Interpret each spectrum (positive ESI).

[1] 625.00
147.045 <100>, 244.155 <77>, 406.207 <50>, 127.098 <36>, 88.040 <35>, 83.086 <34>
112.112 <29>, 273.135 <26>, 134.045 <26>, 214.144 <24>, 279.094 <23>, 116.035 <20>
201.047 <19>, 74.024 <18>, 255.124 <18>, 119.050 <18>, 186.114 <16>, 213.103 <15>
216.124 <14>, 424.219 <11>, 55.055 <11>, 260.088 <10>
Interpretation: Likely inorganic or metal-containing ion. A better scan would help confirm this. (p = 0.78). RT = 2.1 min

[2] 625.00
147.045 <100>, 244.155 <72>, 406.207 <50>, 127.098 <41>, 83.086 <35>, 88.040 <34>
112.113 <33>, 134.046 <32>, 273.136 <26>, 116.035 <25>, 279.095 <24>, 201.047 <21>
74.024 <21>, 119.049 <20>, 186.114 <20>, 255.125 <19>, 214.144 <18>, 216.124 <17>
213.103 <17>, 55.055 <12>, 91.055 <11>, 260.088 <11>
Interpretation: Likely inorganic or metal-containing ion. A better scan would help confirm this. (p = 0.78). RT = 2.2 min

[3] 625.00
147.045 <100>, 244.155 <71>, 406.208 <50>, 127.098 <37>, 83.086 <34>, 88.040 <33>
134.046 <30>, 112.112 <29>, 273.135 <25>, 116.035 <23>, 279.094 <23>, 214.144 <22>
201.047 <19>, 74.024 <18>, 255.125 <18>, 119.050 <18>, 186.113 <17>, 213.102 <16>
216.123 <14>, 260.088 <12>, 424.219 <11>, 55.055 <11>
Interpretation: Likely inorganic or metal-containing ion. A better scan would help confirm this. (p = 0.78). RT = 2.2 min

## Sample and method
Source given for the study: cover crops
Setting: hydroponic
Material: root exudate
Method: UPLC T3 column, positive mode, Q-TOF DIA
Data set: CoverCrop RootExudates LCMS/MS DIA
